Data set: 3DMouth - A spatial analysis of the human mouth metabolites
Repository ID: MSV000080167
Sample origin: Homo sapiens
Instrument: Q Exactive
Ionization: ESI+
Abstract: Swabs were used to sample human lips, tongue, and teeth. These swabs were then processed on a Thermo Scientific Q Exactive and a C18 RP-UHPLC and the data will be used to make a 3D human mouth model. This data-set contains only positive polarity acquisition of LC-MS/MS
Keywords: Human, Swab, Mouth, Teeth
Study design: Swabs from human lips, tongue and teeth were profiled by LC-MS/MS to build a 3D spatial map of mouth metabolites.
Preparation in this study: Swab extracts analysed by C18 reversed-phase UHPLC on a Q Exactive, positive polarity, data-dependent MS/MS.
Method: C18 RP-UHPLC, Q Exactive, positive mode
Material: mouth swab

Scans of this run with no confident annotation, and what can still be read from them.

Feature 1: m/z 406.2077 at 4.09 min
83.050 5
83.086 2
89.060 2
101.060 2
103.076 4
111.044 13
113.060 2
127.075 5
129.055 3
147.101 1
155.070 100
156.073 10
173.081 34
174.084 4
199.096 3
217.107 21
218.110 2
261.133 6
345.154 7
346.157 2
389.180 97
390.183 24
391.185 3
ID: [M+NH4]+ of C18H28O9; a weak lead is 1,4,7,14,17-pentaoxacyclotricosane-8,13,18,23-tetrone, O=C1CCCCC(=O)OCCOC(=O)CCCCC(=O)OCCOCCO1 or something close to it. Class: Carboxylic acids and derivatives. (p = 0.53).
Chance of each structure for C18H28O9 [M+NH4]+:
  1,4,7,14,17-pentaoxacyclotricosane-8,13,18,23-tetrone, O=C1CCCCC(=O)OCCOC(=O)CCCCC(=O)OCCOCCO1: 0.38
  something else: 0.62
Assigned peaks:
  83.050 C5H7O+
  111.044 C6H7O2+
  127.075 C7H11O2+
  173.081 C8H13O4+
  217.107 C10H17O5+
  261.133 C12H21O6+
  345.154 C16H25O8+ (C2H7NO lost)
  389.180 C18H29O9+ (NH3 lost)

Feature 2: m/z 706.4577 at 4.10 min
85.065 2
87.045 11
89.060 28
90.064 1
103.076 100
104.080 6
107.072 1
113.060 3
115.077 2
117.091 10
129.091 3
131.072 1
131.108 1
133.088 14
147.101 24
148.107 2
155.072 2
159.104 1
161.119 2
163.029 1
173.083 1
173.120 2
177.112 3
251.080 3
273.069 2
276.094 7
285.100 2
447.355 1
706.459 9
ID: Best ion formula, uncertain: C32H68NO15+. (p = 0.78).
Chance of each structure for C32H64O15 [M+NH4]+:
  C=CCOCCOCCOCCOCCOCCOCCOCCOCCOCCOCCOCCOCCOCCOCCOC: 0.30
  COCCOCCOCCOCCOCCOCCOCCOCCOCCOCCOCCOCCOCCOC1CCCCO1 (in silico): 0.03
  C=C(C)OCCOCCOCCOCCOCCOCCOCCOCCOCCOCCOCCOCCOCCOCCOC (in silico): 0.03
  something else: 0.64
Assigned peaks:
  87.045 C4H7O2+
  89.060 C4H9O2+
  103.076 C5H11O2+
  117.091 C6H13O2+
  147.101 C7H15O3+
  276.094 C7H18NO10+
  706.459 precursor

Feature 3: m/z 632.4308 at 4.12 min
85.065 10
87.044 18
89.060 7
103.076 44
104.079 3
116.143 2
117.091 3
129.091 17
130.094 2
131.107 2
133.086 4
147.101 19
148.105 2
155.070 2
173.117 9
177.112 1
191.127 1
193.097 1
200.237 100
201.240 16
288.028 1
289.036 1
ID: Low-mass fragments fit 89.060 C4H9O2+, 87.044 C4H7O2+. Tentative formulas, best first: C33H63NO8P+, score 0.15; C40H58NO5+, score 0.11. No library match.

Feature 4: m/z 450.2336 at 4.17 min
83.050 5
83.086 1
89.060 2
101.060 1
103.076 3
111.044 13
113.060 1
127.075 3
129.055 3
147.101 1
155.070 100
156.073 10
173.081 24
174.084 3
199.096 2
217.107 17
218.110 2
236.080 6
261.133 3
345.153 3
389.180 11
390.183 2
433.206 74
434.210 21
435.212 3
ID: [M+NH4]+ of C20H32O10, probably 1,4,7,14,17,20-hexaoxacyclohexacosane-8,13,21,26-tetrone, O=C1CCCCC(=O)OCCOCCOC(=O)CCCCC(=O)OCCOCCO1. (p = 0.74).
Chance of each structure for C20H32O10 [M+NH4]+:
  1,4,7,14,17,20-hexaoxacyclohexacosane-8,13,21,26-tetrone, O=C1CCCCC(=O)OCCOCCOC(=O)CCCCC(=O)OCCOCCO1: 0.74
  something else: 0.26
Assigned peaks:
  83.050 C5H7O+
  111.044 C6H7O2+
  173.081 C8H13O4+
  217.107 C10H17O5+
  389.180 C18H29O9+ (C2H7NO lost)
  433.206 C20H33O10+ (NH3 lost)

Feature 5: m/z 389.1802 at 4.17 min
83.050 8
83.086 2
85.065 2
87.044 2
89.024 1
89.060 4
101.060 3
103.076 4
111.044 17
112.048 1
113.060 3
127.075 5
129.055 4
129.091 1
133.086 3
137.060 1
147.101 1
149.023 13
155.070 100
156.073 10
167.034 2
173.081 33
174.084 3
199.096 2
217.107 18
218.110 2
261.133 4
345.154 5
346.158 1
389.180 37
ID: Best ion formula, uncertain: C18H29O9+. May be an in-source fragment. (p = 0.85).
Assigned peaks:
  83.050 C5H7O+
  103.076 C5H11O2+
  111.044 C6H7O2+
  127.075 C7H11O2+
  129.055 C6H9O3+
  149.023 C8H5O3+
  173.081 C8H13O4+
  217.107 C10H17O5+
  261.133 C12H21O6+
  345.154 C16H25O8+ (C2H4O lost)
  389.180 precursor

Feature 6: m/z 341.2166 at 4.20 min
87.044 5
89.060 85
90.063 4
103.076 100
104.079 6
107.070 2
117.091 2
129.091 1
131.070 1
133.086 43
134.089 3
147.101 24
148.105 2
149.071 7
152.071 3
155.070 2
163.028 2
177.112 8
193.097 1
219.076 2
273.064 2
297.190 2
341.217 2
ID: [M+H]+ of C15H32O8; a weak lead is COCCOCCOCCOCCOCCOCCOCCO or something close to it. (p = 0.52).
Chance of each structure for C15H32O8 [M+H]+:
  COCCOCCOCCOCCOCCOCCOCCO: 0.50
  something else: 0.50
Assigned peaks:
  87.044 C4H7O2+
  89.060 C4H9O2+
  103.076 C5H11O2+
  147.101 C7H15O3+
  177.112 C8H17O4+
  341.217 precursor

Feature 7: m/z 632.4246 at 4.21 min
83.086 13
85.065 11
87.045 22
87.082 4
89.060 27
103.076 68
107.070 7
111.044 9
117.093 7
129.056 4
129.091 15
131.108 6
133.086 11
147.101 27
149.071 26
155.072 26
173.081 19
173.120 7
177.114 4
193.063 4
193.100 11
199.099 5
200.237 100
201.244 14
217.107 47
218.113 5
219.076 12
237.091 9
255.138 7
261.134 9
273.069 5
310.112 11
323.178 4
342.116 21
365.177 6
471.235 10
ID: Best ion formula, uncertain: C29H62NO13+. A better scan would help confirm this. (p = 0.72).
Assigned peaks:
  83.086 C6H11+
  85.065 C5H9O+
  87.045 C4H7O2+
  87.082 C5H11O+
  89.060 C4H9O2+
  103.076 C5H11O2+
  107.070 C4H11O3+
  111.044 C6H7O2+
  117.093 C6H13O2+
  129.091 C7H13O2+
  131.108 C7H15O2+
  147.101 C7H15O3+
  173.081 C8H13O4+
  193.063 C14H9O+
  193.100 C15H13+
  200.237 C13H30N+
  217.107 C10H17O5+
  237.091 C16H13O2+
  255.138 C17H19O2+
  261.134 C12H21O6+
  310.112 C11H20NO9+
  323.178 C25H23+

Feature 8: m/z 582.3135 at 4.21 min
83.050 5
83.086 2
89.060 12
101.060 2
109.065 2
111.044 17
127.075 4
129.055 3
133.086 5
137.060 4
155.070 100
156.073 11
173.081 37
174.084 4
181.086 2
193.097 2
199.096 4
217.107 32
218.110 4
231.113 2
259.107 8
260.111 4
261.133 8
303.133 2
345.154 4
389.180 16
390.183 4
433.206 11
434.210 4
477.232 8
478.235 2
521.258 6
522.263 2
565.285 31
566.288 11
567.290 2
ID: Best ion formula, uncertain: C26H48NO13+. (p = 0.54).
Assigned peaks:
  83.050 C5H7O+
  89.060 C4H9O2+
  111.044 C6H7O2+
  137.060 C8H9O2+
  173.081 C8H13O4+
  199.096 C10H15O4+
  217.107 C10H17O5+
  261.133 C12H21O6+
  389.180 C18H29O9+
  433.206 C20H33O10+
  477.232 C22H37O11+
  521.258 C24H41O12+ (C2H7NO lost)
  565.285 C26H45O13+ (NH3 lost)

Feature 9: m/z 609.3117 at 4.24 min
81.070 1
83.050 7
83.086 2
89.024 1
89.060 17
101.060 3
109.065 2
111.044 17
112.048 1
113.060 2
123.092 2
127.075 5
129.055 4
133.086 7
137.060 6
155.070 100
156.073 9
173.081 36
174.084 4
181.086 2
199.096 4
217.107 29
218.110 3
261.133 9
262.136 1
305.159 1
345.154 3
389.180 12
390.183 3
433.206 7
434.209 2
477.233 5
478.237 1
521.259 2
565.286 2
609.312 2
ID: Best ion formula, uncertain: C28H49O14+. (p = 0.85).
Assigned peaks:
  83.050 C5H7O+
  89.060 C4H9O2+
  111.044 C6H7O2+
  127.075 C7H11O2+
  129.055 C6H9O3+
  137.060 C8H9O2+
  173.081 C8H13O4+
  217.107 C10H17O5+
  261.133 C12H21O6+
  389.180 C18H29O9+
  433.206 C20H33O10+
  477.233 C22H37O11+
  609.312 precursor

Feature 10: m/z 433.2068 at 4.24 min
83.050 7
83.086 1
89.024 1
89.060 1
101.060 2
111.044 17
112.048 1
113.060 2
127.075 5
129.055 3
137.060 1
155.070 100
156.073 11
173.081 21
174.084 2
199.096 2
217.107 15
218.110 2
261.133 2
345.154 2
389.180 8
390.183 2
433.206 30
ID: Tentatively 1,4,7,14,17,20-hexaoxacyclohexacosane-8,13,21,26-tetrone, O=C1CCCCC(=O)OCCOCCOC(=O)CCCCC(=O)OCCOCCO1 (C20H32O10, [M+H]+). (p = 0.67).
Chance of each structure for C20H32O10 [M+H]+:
  1,4,7,14,17,20-hexaoxacyclohexacosane-8,13,21,26-tetrone, O=C1CCCCC(=O)OCCOCCOC(=O)CCCCC(=O)OCCOCCO1: 0.67
  something else: 0.33
Assigned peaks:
  83.050 C5H7O+
  111.044 C6H7O2+
  127.075 C7H11O2+
  173.081 C8H13O4+
  217.107 C10H17O5+
  389.180 C18H29O9+ (C2H4O lost)
  433.206 precursor

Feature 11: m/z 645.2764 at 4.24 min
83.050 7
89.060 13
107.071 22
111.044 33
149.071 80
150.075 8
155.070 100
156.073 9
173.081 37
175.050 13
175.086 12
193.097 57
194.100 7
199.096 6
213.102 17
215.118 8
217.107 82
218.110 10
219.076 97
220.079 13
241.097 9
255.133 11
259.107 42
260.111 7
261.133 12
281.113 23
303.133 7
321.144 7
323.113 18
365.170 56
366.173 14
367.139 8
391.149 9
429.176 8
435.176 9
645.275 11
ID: Best ion formula, uncertain: C28H46NaO15+. Another ion of the same compound would help confirm this. (p = 0.58).
Assigned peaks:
  83.050 C5H7O+
  89.060 C4H9O2+
  107.071 C4H11O3+
  111.044 C6H7O2+
  173.081 C8H13O4+
  391.149 C13H27O13+
  435.176 C15H31O14+
  645.275 precursor

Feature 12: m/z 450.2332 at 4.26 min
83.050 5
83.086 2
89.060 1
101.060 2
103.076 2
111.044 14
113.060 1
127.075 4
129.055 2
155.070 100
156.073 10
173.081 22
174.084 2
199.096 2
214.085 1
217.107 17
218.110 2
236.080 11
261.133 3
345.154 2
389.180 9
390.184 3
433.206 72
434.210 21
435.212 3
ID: [M+NH4]+ of C20H32O10, probably 1,4,7,14,17,20-hexaoxacyclohexacosane-8,13,21,26-tetrone, O=C1CCCCC(=O)OCCOCCOC(=O)CCCCC(=O)OCCOCCO1. Class: Carboxylic acids and derivatives. (p = 0.74).
Chance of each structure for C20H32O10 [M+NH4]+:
  1,4,7,14,17,20-hexaoxacyclohexacosane-8,13,21,26-tetrone, O=C1CCCCC(=O)OCCOCCOC(=O)CCCCC(=O)OCCOCCO1: 0.74
  something else: 0.26
Assigned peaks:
  83.050 C5H7O+
  111.044 C6H7O2+
  173.081 C8H13O4+
  217.107 C10H17O5+
  389.180 C18H29O9+ (C2H7NO lost)
  433.206 C20H33O10+ (NH3 lost)

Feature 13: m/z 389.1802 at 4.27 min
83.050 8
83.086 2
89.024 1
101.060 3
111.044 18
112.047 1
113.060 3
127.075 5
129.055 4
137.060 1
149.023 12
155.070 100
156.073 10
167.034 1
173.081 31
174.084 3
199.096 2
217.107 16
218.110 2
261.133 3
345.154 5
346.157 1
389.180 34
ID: [M+H]+ of C18H28O9; a weak lead is 1,4,7,14,17-pentaoxacyclotricosane-8,13,18,23-tetrone, O=C1CCCCC(=O)OCCOC(=O)CCCCC(=O)OCCOCCO1 or something close to it. (p = 0.52).
Chance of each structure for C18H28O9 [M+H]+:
  1,4,7,14,17-pentaoxacyclotricosane-8,13,18,23-tetrone, O=C1CCCCC(=O)OCCOC(=O)CCCCC(=O)OCCOCCO1: 0.38
  something else: 0.62
Assigned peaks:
  83.050 C5H7O+
  111.044 C6H7O2+
  127.075 C7H11O2+
  129.055 C6H9O3+
  149.023 C8H5O3+
  173.081 C8H13O4+
  217.107 C10H17O5+
  345.154 C16H25O8+ (C2H4O lost)
  389.180 precursor

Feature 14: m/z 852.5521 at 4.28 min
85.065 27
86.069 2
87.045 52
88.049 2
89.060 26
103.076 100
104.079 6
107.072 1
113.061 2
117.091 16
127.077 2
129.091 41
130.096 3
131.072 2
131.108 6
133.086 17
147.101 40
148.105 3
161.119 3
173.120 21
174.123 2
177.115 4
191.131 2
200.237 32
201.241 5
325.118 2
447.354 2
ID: Low-mass fragments fit 131.108 C7H15O2+, 89.060 C4H9O2+, 87.045 C4H7O2+. No confident formula. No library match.

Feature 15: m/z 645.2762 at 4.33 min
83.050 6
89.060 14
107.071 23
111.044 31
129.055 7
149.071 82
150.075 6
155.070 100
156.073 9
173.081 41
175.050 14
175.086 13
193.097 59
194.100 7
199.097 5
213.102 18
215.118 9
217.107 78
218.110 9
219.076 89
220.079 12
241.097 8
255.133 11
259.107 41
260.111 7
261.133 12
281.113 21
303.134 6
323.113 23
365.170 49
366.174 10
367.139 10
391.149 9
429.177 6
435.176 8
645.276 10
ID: Best ion formula, uncertain: C28H46NaO15+. Another ion of the same compound would help confirm this. (p = 0.50).
Assigned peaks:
  83.050 C5H7O+
  89.060 C4H9O2+
  107.071 C4H11O3+
  111.044 C6H7O2+
  129.055 C6H9O3+
  173.081 C8H13O4+
  199.097 C10H15O4+
  391.149 C13H27O13+
  435.176 C15H31O14+
  645.276 precursor
